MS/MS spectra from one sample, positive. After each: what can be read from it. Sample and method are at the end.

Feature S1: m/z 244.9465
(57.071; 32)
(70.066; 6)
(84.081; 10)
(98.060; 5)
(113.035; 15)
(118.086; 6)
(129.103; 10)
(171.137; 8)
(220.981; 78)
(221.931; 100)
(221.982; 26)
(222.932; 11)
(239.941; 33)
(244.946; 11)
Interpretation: Likely inorganic or metal-containing ion. This scan alone may not settle the call. Observed at 1.2 min. Collision energy 30.

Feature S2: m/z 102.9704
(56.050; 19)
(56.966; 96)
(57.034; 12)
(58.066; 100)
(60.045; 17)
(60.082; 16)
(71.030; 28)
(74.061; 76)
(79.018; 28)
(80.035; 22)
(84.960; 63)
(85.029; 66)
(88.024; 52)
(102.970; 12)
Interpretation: Losses from the precursor: H2O to 84.960, CH2O2 to 56.966. The spectrum may be mixed. Observed at 1.2 min. Collision energy 30.

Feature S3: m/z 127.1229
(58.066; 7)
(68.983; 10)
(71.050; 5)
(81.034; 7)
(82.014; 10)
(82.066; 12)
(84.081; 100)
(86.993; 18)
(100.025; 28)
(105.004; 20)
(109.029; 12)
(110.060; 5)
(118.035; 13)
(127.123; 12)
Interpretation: Best ion formula, uncertain: C7H15N2+. This ion alone may not settle the call. The spectrum may be mixed. Observed at 1.2 min. Collision energy 30.
Assigned peaks: 127.123 precursor | 84.081 C5H10N+ loss of C2H5N | 82.066 C5H8N+ loss of C2H7N | 58.066 C3H8N+ loss of C4H7N

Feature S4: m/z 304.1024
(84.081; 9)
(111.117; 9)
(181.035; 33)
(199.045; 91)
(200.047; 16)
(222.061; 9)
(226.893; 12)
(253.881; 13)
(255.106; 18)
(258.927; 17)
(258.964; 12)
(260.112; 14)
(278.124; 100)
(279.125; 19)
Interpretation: Fragments with one fitting formula: 84.081 C5H10N+. Observed at 1.2 min. Collision energy 30.

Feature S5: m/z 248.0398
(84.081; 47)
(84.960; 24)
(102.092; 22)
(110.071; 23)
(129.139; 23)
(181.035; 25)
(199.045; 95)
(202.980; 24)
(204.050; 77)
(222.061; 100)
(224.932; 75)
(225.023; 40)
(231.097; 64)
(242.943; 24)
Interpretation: Losses from the precursor: CO2 to 204.050. Observed at 1.2 min. Collision energy 30.

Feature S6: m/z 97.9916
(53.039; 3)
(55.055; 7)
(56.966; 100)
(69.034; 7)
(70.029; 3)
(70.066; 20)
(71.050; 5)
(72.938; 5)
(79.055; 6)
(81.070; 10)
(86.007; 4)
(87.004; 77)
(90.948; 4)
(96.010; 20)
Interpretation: Likely magnesium adduct ion: MgC2H4NS+. Observed at 1.2 min. Collision energy 30.

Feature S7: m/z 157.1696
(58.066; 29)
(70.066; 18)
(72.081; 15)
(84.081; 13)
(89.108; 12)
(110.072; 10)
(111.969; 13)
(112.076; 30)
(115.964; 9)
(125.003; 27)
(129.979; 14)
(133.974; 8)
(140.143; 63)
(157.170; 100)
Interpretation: Likely formula C9H20N2 ([M+H]+, ion C9H21N2+). The spectrum may be mixed. Observed at 1.3 min. Collision energy 30.
Assigned peaks: 157.170 precursor | 140.143 C9H18N+ loss of NH3 | 89.108 C4H13N2+ loss of C5H8 | 84.081 C5H10N+ loss of C4H11N | 72.081 C4H10N+ loss of C5H11N | 70.066 C4H8N+ loss of C5H13N | 58.066 C3H8N+ loss of C6H13N

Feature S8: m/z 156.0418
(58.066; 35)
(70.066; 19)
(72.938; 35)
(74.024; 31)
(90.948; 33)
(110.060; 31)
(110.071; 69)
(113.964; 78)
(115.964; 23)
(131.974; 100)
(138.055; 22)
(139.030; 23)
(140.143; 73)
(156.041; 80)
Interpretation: Best ion formula, uncertain: C3H11NO4P+. This spectrum alone may not be enough to confirm it. Much of the strong signal is not assigned to this ion. The spectrum may be mixed. Observed at 1.2 min. Collision energy 30.

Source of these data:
Organism: Mus musculus
MS platform: Thermo Q Exactive Orbitrap
Time: day 21 after surgery
Strain: C57BL/6
Method: positive mode
Material: kidney
Treatment: unilateral ischemia-reperfusion (UIR)
Sample: fg-4592(10 mg/kg): 10
Data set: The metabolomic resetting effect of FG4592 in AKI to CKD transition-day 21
